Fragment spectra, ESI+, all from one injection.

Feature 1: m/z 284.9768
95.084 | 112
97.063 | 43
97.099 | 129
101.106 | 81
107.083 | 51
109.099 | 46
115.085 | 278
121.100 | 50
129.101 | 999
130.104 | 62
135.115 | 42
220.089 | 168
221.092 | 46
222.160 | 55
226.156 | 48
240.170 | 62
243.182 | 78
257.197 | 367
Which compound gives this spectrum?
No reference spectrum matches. No formula scored well. Elutes at 6.7 min.

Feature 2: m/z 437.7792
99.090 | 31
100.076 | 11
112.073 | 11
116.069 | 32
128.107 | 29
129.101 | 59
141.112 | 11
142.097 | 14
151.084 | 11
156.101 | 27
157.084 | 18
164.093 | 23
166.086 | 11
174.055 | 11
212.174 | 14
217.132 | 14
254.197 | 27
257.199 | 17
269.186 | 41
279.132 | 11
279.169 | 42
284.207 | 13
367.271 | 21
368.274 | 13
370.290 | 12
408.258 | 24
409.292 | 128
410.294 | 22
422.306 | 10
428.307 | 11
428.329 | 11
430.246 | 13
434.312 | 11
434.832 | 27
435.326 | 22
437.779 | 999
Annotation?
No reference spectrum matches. No formula scored well. Small ions: 116.069 C5H10NO2+, 99.090 C5H11N2+. Elutes at 6.7 min.

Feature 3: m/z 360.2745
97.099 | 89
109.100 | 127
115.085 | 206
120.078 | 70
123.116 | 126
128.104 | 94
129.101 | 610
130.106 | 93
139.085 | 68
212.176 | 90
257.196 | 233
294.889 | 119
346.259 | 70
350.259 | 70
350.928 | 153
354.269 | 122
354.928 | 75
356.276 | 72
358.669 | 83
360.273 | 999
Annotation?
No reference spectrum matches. Formula candidates: C20H34N5O+ 0.19. Small ions: 123.116 C9H15+, 115.085 C5H11N2O+, 97.099 C7H13+. Elutes at 6.9 min.

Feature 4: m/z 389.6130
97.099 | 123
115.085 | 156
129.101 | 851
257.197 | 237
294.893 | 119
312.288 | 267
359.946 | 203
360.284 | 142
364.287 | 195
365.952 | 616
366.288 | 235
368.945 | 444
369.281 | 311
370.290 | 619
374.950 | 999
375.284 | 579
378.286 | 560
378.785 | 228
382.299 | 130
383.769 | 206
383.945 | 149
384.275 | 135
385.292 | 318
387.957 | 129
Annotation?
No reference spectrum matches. No formula scored well. Small ions: 115.085 C5H11N2O+, 97.099 C7H13+. Elutes at 7.0 min.

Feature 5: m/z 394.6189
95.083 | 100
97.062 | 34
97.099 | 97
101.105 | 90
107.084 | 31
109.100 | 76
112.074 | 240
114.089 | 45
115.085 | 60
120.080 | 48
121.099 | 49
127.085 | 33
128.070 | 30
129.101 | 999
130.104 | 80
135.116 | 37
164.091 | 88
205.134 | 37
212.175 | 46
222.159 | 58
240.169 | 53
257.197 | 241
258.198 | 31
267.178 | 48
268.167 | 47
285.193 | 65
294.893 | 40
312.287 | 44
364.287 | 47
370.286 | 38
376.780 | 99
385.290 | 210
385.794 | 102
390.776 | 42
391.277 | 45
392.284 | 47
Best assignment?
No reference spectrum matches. No formula scored well. Small ions: 115.085 C5H11N2O+, 101.105 C5H13N2+, 97.099 C7H13+. Elutes at 7.0 min.

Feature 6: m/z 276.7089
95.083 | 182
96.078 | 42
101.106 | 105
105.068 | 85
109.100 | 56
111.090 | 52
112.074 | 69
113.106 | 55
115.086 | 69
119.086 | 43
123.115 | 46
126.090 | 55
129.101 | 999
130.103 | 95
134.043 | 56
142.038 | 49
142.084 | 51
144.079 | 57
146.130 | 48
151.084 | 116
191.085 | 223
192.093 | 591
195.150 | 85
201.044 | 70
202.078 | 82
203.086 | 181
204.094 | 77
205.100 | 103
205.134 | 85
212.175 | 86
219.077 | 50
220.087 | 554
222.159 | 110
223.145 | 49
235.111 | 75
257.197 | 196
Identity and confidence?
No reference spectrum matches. No formula scored well. Elutes at 6.9 min.

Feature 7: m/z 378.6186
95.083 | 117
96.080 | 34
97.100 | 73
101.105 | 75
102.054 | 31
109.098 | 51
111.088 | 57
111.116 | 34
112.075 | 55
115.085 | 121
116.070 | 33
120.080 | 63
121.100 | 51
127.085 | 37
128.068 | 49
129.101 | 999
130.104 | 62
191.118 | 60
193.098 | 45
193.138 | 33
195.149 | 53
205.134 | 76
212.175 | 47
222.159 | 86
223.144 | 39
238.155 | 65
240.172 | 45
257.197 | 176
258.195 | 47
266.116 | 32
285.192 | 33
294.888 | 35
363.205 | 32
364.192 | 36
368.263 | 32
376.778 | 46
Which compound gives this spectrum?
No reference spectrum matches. No formula scored well. Small ions: 115.085 C5H11N2O+, 101.105 C5H13N2+, 97.100 C7H13+. Elutes at 6.8 min.

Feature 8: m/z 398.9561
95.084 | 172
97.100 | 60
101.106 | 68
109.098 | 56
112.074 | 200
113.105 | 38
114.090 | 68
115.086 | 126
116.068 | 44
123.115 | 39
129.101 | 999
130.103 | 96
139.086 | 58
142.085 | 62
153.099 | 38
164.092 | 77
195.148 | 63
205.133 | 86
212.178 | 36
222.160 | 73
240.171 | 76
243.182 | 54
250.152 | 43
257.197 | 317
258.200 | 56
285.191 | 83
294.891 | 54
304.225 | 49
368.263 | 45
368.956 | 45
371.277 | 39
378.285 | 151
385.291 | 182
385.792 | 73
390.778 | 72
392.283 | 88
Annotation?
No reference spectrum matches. No formula scored well. Small ions: 115.086 C5H11N2O+, 101.106 C5H13N2+, 97.100 C7H13+. Elutes at 7.1 min.

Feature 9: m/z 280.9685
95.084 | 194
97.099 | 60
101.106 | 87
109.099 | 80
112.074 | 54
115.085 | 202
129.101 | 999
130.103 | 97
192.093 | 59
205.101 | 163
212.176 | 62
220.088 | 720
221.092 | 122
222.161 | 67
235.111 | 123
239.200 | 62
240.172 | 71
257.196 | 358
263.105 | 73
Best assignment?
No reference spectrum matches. No formula scored well. Elutes at 6.4 min.

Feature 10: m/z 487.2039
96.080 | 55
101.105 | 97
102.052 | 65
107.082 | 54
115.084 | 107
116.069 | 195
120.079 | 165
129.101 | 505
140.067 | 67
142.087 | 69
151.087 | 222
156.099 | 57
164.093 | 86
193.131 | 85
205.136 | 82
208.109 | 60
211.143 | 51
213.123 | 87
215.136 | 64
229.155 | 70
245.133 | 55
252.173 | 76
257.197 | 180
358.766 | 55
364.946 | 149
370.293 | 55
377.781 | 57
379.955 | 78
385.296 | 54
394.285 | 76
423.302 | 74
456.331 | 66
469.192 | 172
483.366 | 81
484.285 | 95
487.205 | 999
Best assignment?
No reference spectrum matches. Formula candidates: C29H31N2O3S+ 0.21; C25H31N2O8+ 0.20. Mass differences fit H2O to 469.192. Small ions: 116.069 C5H10NO2+, 115.084 C5H11N2O+, 102.052 C4H8NO2+, 101.105 C5H13N2+. Elutes at 6.8 min.

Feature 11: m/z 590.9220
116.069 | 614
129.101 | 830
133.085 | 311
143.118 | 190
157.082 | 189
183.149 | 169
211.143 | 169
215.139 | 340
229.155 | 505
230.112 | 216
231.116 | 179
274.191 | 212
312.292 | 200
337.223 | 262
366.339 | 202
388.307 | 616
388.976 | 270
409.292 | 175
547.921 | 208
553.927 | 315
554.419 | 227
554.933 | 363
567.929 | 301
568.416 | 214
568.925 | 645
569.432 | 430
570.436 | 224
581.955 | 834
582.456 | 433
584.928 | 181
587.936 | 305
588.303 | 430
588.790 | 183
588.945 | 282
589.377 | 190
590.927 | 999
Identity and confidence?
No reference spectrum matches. No formula scored well. Small ions: 143.118 C7H15N2O+, 116.069 C5H10NO2+. Elutes at 6.9 min.

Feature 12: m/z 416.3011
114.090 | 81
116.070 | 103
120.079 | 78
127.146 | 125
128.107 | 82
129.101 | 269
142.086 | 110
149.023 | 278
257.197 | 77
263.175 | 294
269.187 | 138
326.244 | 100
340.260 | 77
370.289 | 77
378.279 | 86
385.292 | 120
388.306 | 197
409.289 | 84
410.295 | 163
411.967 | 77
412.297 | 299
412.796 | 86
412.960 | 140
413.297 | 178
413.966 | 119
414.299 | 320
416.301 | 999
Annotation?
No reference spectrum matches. No formula scored well. Mass differences fit CO to 388.306. Small ions: 127.146 C9H19+, 116.070 C5H10NO2+. Elutes at 6.9 min.

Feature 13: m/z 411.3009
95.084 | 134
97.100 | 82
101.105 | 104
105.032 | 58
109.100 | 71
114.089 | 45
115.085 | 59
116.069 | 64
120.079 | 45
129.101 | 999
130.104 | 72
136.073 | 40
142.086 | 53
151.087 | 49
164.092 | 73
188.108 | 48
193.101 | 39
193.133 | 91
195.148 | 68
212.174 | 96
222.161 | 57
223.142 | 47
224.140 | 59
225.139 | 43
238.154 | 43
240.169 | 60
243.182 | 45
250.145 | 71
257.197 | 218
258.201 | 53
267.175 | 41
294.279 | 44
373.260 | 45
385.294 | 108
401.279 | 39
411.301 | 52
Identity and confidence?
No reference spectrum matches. Formula candidates: C26H39N2O2+ 0.14. Small ions: 142.086 C7H12NO2+, 116.069 C5H10NO2+, 115.085 C5H11N2O+, 101.105 C5H13N2+, 97.100 C7H13+. Elutes at 7.1 min.

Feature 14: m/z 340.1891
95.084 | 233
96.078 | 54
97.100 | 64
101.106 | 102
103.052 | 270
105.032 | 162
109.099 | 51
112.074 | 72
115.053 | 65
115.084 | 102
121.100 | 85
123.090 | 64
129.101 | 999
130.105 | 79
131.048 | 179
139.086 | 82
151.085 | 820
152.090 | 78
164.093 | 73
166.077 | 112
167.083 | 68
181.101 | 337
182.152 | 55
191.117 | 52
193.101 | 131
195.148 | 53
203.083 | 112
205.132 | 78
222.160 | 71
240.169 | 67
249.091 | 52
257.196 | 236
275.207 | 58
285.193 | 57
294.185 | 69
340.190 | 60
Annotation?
Best ion formula, uncertain: C21H26NO3+. Some main peaks are unassigned, so the spectrum may be mixed. Elutes at 7.1 min.

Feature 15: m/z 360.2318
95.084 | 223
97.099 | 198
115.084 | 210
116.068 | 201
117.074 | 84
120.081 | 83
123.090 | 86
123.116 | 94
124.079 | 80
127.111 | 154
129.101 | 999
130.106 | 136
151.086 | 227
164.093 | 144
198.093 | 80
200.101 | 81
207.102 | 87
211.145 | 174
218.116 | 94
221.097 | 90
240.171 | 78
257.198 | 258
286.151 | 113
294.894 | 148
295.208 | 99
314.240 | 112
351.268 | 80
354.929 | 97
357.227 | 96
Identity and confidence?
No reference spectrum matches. No formula scored well. Small ions: 123.116 C9H15+, 116.068 C5H10NO2+, 115.084 C5H11N2O+, 97.099 C7H13+. Elutes at 6.8 min.

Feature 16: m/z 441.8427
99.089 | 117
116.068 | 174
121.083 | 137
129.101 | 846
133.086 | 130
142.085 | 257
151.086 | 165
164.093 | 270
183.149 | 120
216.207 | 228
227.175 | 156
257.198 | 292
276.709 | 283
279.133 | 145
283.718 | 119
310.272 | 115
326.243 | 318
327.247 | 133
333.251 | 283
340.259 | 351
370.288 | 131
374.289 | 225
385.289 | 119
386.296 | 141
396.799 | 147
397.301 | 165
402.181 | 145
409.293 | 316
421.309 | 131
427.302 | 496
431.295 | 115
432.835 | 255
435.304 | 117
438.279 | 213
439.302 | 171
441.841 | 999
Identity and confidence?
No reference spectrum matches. No formula scored well. Small ions: 116.068 C5H10NO2+, 99.089 C5H11N2+. Elutes at 6.6 min.

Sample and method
Source: Xenorhabdus
Mass spectrometer: impact
Preparation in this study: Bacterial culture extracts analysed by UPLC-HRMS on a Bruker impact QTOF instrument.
Data set: Xenorhabdus Photorhabdus GoetheUni
Repository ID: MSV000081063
